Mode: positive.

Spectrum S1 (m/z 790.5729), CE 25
184.0729 : 999 "C5H15NO4P+"; 649.5091 : 946 "C42H67NO4+•"
601.5173 : 173; 648.5056 : 107
95.0858 : 86 "C7H11+"; 81.0703 : 86 "C6H9+"
647.5027 : 70; 790.5735 : 64 "C46H81NO7P+ precursor"
91.0546 : 55 "C7H7+"; 93.0702 : 53 "C7H9+"
575.5013 : 49; 86.0967 : 48 "C5H12N+"
109.1012 : 47 "C8H13+"; 79.0546 : 42 "C6H7+"
105.0699 : 39; 131.0852 : 37
119.0853 : 35; 133.1010 : 31
Best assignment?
Tentative composition C46H81NO7P+. This spectrum alone may not be enough to confirm it. The spectrum may be mixed. Eluted at 7.9 min.

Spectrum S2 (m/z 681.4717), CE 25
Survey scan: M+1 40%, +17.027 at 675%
119.0855 : 999 "C9H11+"; 91.0546 : 32
133.0647 : 20
Identity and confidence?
Tentative composition C42H65O7+. This ion alone may not settle the call. Eluted at 8.0 min.

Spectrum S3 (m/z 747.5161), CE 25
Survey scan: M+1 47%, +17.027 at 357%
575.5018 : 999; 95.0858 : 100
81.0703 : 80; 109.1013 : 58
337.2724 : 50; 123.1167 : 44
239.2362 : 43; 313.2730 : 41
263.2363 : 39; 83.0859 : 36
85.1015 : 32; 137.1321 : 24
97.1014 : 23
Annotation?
The ion is C40H76O10P+. Eluted at 7.9 min.

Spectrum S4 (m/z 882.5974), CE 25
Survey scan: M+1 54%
184.0730 : 999 "C5H15NO4P+"; 86.0968 : 48 "C5H12N+"
882.5994 : 36 "C52H85NO8P+ precursor"; 124.9998 : 24
Best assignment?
Probably PC 44:10, C52H84NO8P, as [M+H]+. Eluted at 8.1 min.

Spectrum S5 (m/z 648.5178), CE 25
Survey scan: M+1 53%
337.2726 : 999; 81.0703 : 941 "C6H9+"
95.0858 : 814 "C7H11+"; 91.0545 : 671 "C7H7+"
93.0701 : 588 "C7H9+"; 79.0547 : 515 "C6H7+"
119.0855 : 458 "C9H11+"; 107.0856 : 360 "C8H11+"
105.0700 : 358 "C8H9+"; 109.1013 : 357 "C8H13+"
131.0853 : 343 "C10H11+"; 121.1011 : 333 "C9H13+"
133.1010 : 299 "C10H13+"; 117.0700 : 257 "C9H9+"
123.1169 : 216 "C9H15+"; 145.1010 : 213 "C11H13+"
147.1165 : 195 "C11H15+"; 135.1165 : 175 "C10H15+"
Annotation?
Tentative composition C39H70NO6+. Eluted at 7.9 min.

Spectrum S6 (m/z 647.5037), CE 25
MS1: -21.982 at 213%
647.5016 : 999 "C43H67O4+ precursor"; 81.0703 : 405 "C6H9+"
95.0858 : 345 "C7H11+"; 91.0545 : 298 "C7H7+"
93.0702 : 258 "C7H9+"; 79.0547 : 226 "C6H7+"
119.0855 : 193 "C9H11+"; 105.0700 : 189 "C8H9+"
131.0853 : 175 "C10H11+"; 109.1013 : 162 "C8H13+"
133.1010 : 149 "C10H13+"; 107.0856 : 141 "C8H11+"
117.0699 : 131 "C9H9+"; 121.1011 : 129 "C9H13+"
145.1009 : 105 "C11H13+"; 123.1167 : 100 "C9H15+"
147.1165 : 85 "C11H15+"; 135.1165 : 80 "C10H15+"
What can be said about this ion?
C43H67O4+; most likely C43H68O5 as [M+H-H2O]+. No structure assigned. Eluted at 7.9 min.

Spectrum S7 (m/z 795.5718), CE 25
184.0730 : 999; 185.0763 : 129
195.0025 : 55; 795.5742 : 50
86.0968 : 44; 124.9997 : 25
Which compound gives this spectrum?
Tentative composition C45H81NO8P+. Eluted at 8.1 min.

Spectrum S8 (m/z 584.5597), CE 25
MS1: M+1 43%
584.5604 : 999 "C36H74NO4+ precursor"; 256.2630 : 149 "C16H34NO+"
284.2941 : 58; 566.5496 : 27 "C36H72NO3+ (loss of H2O)"
146.1331 : 11; 311.2946 : 11 "C20H39O2+"
89.0599 : 7; 133.0861 : 6
146.1472 : 6; 549.4875 : 5
Identity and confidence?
Probably Cer 36:0;O3, C36H73NO4, as [M+H]+. Eluted at 8.0 min.

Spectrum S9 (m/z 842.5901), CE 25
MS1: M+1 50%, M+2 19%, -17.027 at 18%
184.0729 : 999 "C5H15NO4P+"; 339.2883 : 237
389.3039 : 177; 86.0968 : 52 "C5H12N+"
124.9997 : 23; 222.0885 : 21
808.5818 : 21; 625.5191 : 20
Annotation?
C46H85NO10P+; most likely C46H84NO10P as [M+H]+. No structure assigned. Eluted at 7.9 min.

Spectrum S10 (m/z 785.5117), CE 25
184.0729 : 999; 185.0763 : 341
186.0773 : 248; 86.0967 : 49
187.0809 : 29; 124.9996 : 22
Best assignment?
Probably PS 36:4, C42H74NO10P, as [M+H]+. What was isolated is the M+1 isotope of that ion. The spectrum may be mixed. Eluted at 8.1 min.

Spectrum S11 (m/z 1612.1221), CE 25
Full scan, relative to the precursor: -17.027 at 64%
184.0728 : 999 "C5H15NO4P+"; 806.5677 : 165
86.0968 : 47 "C5H12N+"; 1612.1255 : 29 "C92H161N2O16P2+ precursor"
What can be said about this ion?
Probably PC 38:6, C46H80NO8P, as [2M+H]+. This ion alone may not settle the call. Eluted at 7.9 min.

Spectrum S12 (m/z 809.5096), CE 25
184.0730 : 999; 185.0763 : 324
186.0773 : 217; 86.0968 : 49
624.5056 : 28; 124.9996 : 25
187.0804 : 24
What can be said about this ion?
Probably PS 38:6, C44H74NO10P, as [M+H]+. What was isolated is the M+1 isotope of that ion. The spectrum may be mixed. Eluted at 7.8 min.

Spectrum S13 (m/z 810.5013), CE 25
184.0730 : 999; 186.0773 : 403 "C8H12NO4+"
185.0764 : 401; 669.4838 : 208
625.5147 : 116; 187.0806 : 81
164.0080 : 68 "C2H8NNaO4P+"; 86.0968 : 60 "C5H12N+"
767.4614 : 60 "C43H69NaO8P+ (loss of C2H5N)"; 120.9660 : 39
647.5022 : 29; 124.9998 : 26
339.2881 : 21
Annotation?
Tentative composition C45H74NNaO8P+. The spectrum may be mixed. Eluted at 7.8 min.

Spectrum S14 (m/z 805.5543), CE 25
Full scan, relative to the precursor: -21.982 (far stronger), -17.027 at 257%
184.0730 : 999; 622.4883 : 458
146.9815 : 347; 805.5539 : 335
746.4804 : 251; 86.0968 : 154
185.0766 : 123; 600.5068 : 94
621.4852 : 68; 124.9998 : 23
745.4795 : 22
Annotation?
Probably PC 38:7, C46H78NO8P, as [M+H]+. What was isolated is the M+1 isotope of that ion. Eluted at 8.0 min.

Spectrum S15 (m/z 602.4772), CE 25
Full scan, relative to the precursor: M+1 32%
257.2103 : 999; 95.0857 : 531 "C7H11+"
81.0702 : 465 "C6H9+"; 109.1012 : 317 "C8H13+"
83.0859 : 221 "C6H11+"; 121.1011 : 202 "C9H13+"
135.1165 : 174 "C10H15+"; 123.1167 : 159 "C9H15+"
93.0701 : 155 "C7H9+"; 97.1014 : 149 "C7H13+"
385.2721 : 139; 107.0856 : 124 "C8H11+"
96.0891 : 111; 79.0546 : 98 "C6H7+"
337.2721 : 96; 265.2520 : 90 "C18H33O+"
133.1009 : 88 "C10H13+"; 149.1321 : 85 "C11H17+"
Best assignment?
The ion is C37H64NO5+. Eluted at 8.0 min.

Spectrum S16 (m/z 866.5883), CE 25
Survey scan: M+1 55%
184.0730 : 999 "C5H15NO4P+"; 86.0968 : 64 "C5H12N+"
385.2733 : 52; 222.0885 : 26
502.3257 : 23; 125.0000 : 22
Annotation?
Tentatively the lipid PC 40:6;O2 (C48H84NO10P, [M+H]+). Eluted at 8.0 min.

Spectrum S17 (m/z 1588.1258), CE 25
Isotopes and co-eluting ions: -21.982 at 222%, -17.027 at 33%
184.0729 : 999 "C5H15NO4P+"; 806.5670 : 111
782.5681 : 104; 86.0968 : 48 "C5H12N+"
1588.1306 : 36 "C90H161N2O16P2+ precursor"; 198.0887 : 21
Annotation?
Tentative composition C90H161N2O16P2+. Eluted at 8.0 min.

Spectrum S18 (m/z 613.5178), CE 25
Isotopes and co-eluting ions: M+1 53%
327.2882 : 999; 613.5181 : 867 "C40H69O4+ precursor"
95.0857 : 277 "C7H11+"; 81.0702 : 198 "C6H9+"
91.0545 : 173 "C7H7+"; 119.0854 : 166 "C9H11+"
203.1790 : 155 "C15H23+"; 109.1012 : 145 "C8H13+"
85.1015 : 131 "C6H13+"; 105.0700 : 130 "C8H9+"
133.1009 : 125 "C10H13+"; 83.0859 : 119 "C6H11+"
97.1013 : 100 "C7H13+"; 93.0701 : 98 "C7H9+"
79.0546 : 98 "C6H7+"; 123.1168 : 88 "C9H15+"
121.1010 : 74 "C9H13+"; 381.2997 : 74 "C23H41O4+"
What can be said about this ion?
The ion is C40H69O4+. Eluted at 8.1 min.

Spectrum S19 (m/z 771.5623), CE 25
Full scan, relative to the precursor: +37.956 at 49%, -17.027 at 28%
184.0729 : 999 "C5H15NO4P+"; 185.0763 : 357
186.0773 : 264; 771.5613 : 77 "C42H80N2O8P+ precursor"
86.0968 : 47 "C5H12N+"; 187.0804 : 32
124.9997 : 23
What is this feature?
Probably PC 34:4, C42H76NO8P, as [M+NH4]+. Eluted at 8.1 min.

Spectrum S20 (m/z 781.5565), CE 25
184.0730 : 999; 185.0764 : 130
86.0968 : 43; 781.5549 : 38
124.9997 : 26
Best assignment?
Lipid PC 36:5 (C44H78NO8P, [M+H]+); chains and positions are not fixed. What was isolated is the M+1 isotope of that ion. Eluted at 8.0 min.

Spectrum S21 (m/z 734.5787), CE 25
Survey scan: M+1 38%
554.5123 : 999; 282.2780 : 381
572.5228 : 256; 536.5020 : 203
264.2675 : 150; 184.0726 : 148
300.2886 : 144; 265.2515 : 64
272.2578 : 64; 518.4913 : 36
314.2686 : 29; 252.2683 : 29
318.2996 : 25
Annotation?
The ion is C40H80NO10+. This scan alone may not settle the call. Eluted at 8.0 min.

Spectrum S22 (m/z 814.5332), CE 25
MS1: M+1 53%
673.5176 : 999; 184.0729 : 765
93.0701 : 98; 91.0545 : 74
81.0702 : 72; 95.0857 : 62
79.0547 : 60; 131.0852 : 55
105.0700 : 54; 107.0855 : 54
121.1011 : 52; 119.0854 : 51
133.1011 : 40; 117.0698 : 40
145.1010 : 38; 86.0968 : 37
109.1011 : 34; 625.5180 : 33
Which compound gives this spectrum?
The ion is C47H77NO8P+. Eluted at 8.1 min.

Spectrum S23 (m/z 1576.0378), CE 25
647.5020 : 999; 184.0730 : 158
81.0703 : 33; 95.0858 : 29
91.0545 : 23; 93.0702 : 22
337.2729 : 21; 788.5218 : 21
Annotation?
The ion is C90H149N2O16P2+. This ion alone may not settle the call. Some main peaks are unassigned, so the spectrum may be mixed. Eluted at 7.8 min.

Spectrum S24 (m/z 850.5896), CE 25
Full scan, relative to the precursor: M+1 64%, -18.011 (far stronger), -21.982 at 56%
184.0729 : 999 "C5H15NO4P+"; 577.5170 : 137
850.5939 : 84 "C48H85NO9P+ precursor"; 551.5021 : 52
86.0968 : 44 "C5H12N+"; 102.1278 : 30
599.5043 : 21
Which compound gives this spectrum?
C48H85NO9P+; most likely C48H84NO9P as [M+H]+. No structure assigned. Class: Glycerophospholipids. Eluted at 7.9 min.

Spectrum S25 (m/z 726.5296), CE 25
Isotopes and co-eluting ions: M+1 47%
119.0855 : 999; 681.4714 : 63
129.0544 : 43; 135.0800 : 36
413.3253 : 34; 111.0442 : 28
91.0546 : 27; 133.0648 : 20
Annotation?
Formula candidates: C44H72NO7+ (92% of fragment height). The first would be C44H71NO7 as [M+H]+. Under C44H72NO7+: assigned ions: 681.4714 C42H65O7+, 129.0544 C6H9O3+, 119.0855 C9H11+. Eluted at 8.0 min.

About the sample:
Acquired on: Thermo Q Exactive Plus Orbitrap
Run type: pooled QC
Method: positive mode, reversed phase C18
Sample: chromatography: Reversed phase; ACQUITY UPLC CSH C18 (100 x 2.1mm,1.7um); material: Liver
Dataset: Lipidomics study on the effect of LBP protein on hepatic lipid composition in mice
